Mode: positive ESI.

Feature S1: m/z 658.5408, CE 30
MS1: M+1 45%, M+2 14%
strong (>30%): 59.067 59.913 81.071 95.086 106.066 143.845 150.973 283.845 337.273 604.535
Tentative composition C41H72NO5+. It comes off at 2150 s.

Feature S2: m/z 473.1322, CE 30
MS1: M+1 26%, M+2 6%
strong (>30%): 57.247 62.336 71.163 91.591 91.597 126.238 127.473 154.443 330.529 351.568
The ion is C21H26KN2O8+. Another ion of the same compound would help confirm this. Much of the strong signal is not assigned to this ion. It comes off at 2152 s.

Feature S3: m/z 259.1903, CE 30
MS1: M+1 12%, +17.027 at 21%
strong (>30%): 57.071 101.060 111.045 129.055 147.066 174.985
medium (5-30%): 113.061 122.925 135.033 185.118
Tentatively dibutyladipate, CCCCOC(=O)CCCCC(=O)OCCCC (C14H26O4, [M+H]+). Likely class: Fatty Acyls. It comes off at 2155 s.
Chance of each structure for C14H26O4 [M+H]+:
  dibutyladipate, CCCCOC(=O)CCCCC(=O)OCCCC, p=0.55
  Diisobutyl adipate, CC(C)COC(=O)CCCCC(=O)OCC(C)C, p=0.19
  something else, p=0.26
Peaks:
  m/z 57.071 C4H9+
  m/z 101.060 C5H9O2+
  m/z 111.045 C6H7O2+
  m/z 113.061 C6H9O2+
  m/z 129.055 C6H9O3+
  m/z 147.066 C6H11O4+
  m/z 185.118 C10H17O3+

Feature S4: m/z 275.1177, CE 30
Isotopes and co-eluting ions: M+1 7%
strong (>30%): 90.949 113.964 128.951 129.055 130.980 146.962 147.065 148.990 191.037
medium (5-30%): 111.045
Likely iron adduct ion: FeC11H25NO3+. It comes off at 2157 s.

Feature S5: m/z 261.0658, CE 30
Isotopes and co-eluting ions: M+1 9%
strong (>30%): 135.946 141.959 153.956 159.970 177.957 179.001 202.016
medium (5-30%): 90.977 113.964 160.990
Likely iron adduct ion: FeC9H19NO4+. It comes off at 2157 s.

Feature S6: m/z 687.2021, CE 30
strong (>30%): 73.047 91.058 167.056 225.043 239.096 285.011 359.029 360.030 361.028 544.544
Likely siloxane background ion. The spectrum may be mixed. It comes off at 2160 s.

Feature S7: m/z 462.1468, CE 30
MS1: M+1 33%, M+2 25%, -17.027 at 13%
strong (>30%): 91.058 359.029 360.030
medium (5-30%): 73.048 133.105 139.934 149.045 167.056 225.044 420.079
Likely siloxane background ion. It comes off at 2160 s.

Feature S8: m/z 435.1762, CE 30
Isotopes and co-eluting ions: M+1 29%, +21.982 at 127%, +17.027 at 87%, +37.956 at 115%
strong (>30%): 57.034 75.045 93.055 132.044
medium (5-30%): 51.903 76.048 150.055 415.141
Tentative composition C21H27N2O8+. It comes off at 2161 s.
Chance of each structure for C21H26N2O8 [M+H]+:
  O=C(Nc1ccc(Cc2ccc(NC(=O)OCC(O)CO)cc2)cc1)OCC(O)CO (in silico), p=0.18
  something else, p=0.82
Peaks:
  m/z 57.034 C3H5O+
  m/z 75.045 C3H7O2+
  m/z 93.055 C3H9O3+
  m/z 132.044 C8H6NO+
  m/z 150.055 C8H8NO2+

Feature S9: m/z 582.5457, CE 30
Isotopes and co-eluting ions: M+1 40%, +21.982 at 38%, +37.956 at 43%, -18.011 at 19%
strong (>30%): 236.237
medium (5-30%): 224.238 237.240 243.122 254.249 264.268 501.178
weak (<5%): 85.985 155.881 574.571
Ion C36H72NO4+, likely [M+H]+ of C36H71NO4; structure open. Likely class: Sphingolipids. It comes off at 2162 s.
Peaks:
  m/z 224.238 C15H30N+
  m/z 236.237 C16H30N+
  m/z 254.249 C16H32NO+

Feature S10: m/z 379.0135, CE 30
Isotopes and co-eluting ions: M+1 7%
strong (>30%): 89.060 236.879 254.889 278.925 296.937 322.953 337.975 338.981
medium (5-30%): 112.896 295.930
Likely inorganic or metal-containing ion. It comes off at 2162 s.

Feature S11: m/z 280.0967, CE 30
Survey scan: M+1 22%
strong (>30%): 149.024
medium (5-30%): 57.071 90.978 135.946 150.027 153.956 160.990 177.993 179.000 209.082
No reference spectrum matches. Formula candidates: C17H14NO3+ 0.39. It comes off at 2162 s.

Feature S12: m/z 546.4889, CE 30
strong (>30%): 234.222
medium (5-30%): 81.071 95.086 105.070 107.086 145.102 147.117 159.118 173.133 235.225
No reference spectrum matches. Formula candidates: C35H64NO3+ 0.66. Assuming C35H64NO3+: peaks explained: 234.222 C16H28N+, 173.133 C13H17+, 159.118 C12H15+, 147.117 C11H15+, 145.102 C11H13+, 107.086 C8H11+, 105.070 C8H9+, 95.086 C7H11+, 81.071 C6H9+. The spectrum may be mixed. It comes off at 2169 s.

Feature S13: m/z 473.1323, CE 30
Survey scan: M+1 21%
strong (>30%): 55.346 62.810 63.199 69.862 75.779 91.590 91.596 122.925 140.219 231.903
The ion is C21H26KN2O8+. Another ion of the same compound would help confirm this. Much of the strong signal is not assigned to this ion. It comes off at 2169 s.

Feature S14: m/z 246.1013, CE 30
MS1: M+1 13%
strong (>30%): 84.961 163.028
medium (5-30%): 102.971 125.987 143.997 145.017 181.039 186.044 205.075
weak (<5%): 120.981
Likely calcium adduct ion: CaC9H20NO4+. It comes off at 2174 s.

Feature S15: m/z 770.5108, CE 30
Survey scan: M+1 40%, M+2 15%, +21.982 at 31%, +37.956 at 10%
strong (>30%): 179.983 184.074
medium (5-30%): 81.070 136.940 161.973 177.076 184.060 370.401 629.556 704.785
A weak lead: PE 35:1, C40H78NO8P, [M+K]+. Another ion of the same compound would help confirm this. It comes off at 2177 s.
Peaks:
  m/z 81.070 C6H9+
  m/z 177.076 C7H13O5+
  m/z 179.983 C2H8KNO4P+

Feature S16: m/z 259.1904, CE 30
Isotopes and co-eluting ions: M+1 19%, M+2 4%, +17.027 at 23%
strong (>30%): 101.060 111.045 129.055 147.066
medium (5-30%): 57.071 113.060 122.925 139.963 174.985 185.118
Tentatively dibutyladipate, CCCCOC(=O)CCCCC(=O)OCCCC (C14H26O4, [M+H]+). Likely class: Fatty Acyls. It comes off at 2178 s.
Chance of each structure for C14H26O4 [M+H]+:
  dibutyladipate, CCCCOC(=O)CCCCC(=O)OCCCC, p=0.55
  Diisobutyl adipate, CC(C)COC(=O)CCCCC(=O)OCC(C)C, p=0.19
  something else, p=0.26
Peaks:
  m/z 57.071 C4H9+
  m/z 101.060 C5H9O2+
  m/z 111.045 C6H7O2+
  m/z 113.060 C6H9O2+
  m/z 129.055 C6H9O3+
  m/z 147.066 C6H11O4+
  m/z 185.118 C10H17O3+

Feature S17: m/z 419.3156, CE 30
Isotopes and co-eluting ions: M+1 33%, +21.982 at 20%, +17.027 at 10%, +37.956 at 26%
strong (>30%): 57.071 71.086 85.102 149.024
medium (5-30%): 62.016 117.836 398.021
Ion C26H43O4+, likely [M+H]+ of C26H42O4; structure open. Likely class: Benzene and substituted derivatives. It comes off at 2178 s.
Chance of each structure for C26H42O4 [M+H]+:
  Diisononyl phthalate, CC(C)CCCCCCOC(=O)c1ccccc1C(=O)OCCCCCCC(C)C, p=0.30
  Bis(3,5,5-trimethylhexyl) phthalate, CC(CCOC(=O)c1ccccc1C(=O)OCCC(C)CC(C)(C)C)CC(C)(C)C, p=0.05
  bis(2,4-dimethylheptyl) benzene-1,2-dicarboxylate, CCCC(C)CC(C)COC(=O)c1ccccc1C(=O)OCC(C)CC(C)CCC, p=0.03
  something else, p=0.62
Peaks:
  m/z 57.071 C4H9+
  m/z 71.086 C5H11+
  m/z 85.102 C6H13+
  m/z 149.024 C8H5O3+

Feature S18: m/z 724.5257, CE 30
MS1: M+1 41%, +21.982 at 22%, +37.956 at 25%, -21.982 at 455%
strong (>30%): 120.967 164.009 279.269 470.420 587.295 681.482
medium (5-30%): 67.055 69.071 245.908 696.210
The ion is C39H76NNaO7P+. Another ion of the same compound would help confirm this. It comes off at 2179 s.

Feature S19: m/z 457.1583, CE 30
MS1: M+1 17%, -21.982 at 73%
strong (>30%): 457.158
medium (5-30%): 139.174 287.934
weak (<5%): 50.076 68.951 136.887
Tentative composition C21H26N2NaO8+. Another ion of the same compound would help confirm this. It comes off at 2183 s.

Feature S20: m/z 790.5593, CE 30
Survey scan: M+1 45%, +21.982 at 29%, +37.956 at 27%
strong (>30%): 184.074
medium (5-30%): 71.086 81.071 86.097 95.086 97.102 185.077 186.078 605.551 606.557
Ion C42H81NO10P+, likely [M+H]+ of C42H80NO10P; structure open. Likely class: Glycerophospholipids. It comes off at 2183 s.
Peaks:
  m/z 71.086 C5H11+
  m/z 81.071 C6H9+
  m/z 86.097 C5H12N+
  m/z 95.086 C7H11+
  m/z 97.102 C7H13+
  m/z 184.074 C5H15NO4P+
  m/z 605.551 C39H73O4+

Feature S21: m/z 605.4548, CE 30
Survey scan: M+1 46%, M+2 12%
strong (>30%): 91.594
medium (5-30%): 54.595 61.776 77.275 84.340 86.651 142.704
The ion is C35H66KO5+. Another ion of the same compound would help confirm this. Much of the strong signal is not assigned to this ion. It comes off at 2190 s.

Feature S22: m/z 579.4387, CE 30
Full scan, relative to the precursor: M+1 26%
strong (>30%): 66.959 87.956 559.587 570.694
The ion is C33H64KO5+. Another ion of the same compound would help confirm this. Much of the strong signal is not assigned to this ion. It comes off at 2192 s.

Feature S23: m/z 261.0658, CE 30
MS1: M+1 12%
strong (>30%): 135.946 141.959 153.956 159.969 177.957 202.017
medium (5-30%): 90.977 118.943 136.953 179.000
Likely iron adduct ion: FeC9H19NO4+. It comes off at 2194 s.

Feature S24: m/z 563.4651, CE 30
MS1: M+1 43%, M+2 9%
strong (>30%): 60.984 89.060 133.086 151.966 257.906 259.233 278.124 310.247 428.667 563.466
The ion is C33H64NaO5+. Another ion of the same compound would help confirm this. It comes off at 2194 s.

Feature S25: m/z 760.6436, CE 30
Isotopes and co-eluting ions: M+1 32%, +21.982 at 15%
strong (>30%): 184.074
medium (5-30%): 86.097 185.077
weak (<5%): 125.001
Lipid SM 38:1;O2 (C43H87N2O6P, [M+H]+); chains and positions are not fixed. The selected precursor is its M+1 isotope peak. It comes off at 2198 s.

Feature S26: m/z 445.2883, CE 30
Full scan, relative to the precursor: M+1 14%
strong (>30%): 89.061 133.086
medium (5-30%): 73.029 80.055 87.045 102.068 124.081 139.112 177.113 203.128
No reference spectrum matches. Formula: undetermined. It comes off at 2198 s.

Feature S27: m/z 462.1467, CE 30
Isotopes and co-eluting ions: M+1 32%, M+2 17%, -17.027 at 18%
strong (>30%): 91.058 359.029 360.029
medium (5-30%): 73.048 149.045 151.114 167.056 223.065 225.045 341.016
Likely siloxane background ion. It comes off at 2198 s.

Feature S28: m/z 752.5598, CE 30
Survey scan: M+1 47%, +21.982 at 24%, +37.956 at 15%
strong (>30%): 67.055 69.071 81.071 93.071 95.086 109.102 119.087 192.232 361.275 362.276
The ion is C43H79NO7P+. Likely class: Glycerophospholipids. A better scan would help confirm this. It comes off at 2200 s.
Peaks:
  m/z 67.055 C5H7+
  m/z 69.071 C5H9+
  m/z 81.071 C6H9+
  m/z 93.071 C7H9+
  m/z 95.086 C7H11+
  m/z 109.102 C8H13+
  m/z 119.087 C9H11+
  m/z 361.275 C23H37O3+

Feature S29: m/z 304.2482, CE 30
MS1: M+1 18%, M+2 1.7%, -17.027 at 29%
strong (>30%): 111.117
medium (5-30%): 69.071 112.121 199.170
[M+NH4]+ of C16H30O4, probably 2,2,4-Trimethyl-1,3-pentadienol diisobutyrate, CC(C)C(=O)OCC(C)(C)C(OC(=O)C(C)C)C(C)C. Likely class: Carboxylic acids and derivatives. It comes off at 2201 s.
Chance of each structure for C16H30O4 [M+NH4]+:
  2,2,4-Trimethyl-1,3-pentadienol diisobutyrate, CC(C)C(=O)OCC(C)(C)C(OC(=O)C(C)C)C(C)C, p=0.87
  (3-butanoyloxy-2,2,4-trimethylpentyl) butanoate, CCCC(=O)OCC(C)(C)C(OC(=O)CCC)C(C)C, p=0.04
  something else, p=0.09
Peaks:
  m/z 69.071 C5H9+
  m/z 111.117 C8H15+
  m/z 199.170 C12H23O2+

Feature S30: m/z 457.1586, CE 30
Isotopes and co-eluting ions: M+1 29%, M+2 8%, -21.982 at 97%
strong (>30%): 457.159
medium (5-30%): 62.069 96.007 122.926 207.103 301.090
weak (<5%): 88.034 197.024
The ion is C21H26N2NaO8+. Another ion of the same compound would help confirm this. It comes off at 2204 s.

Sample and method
Source given for the study: Reticulitermes speratus
Mass spectrometer: Q Exactive
Sample metadata: organism: Reticulitermes speratus; isolate: SMC_MT552; tissue: Soldier midgut content
Repository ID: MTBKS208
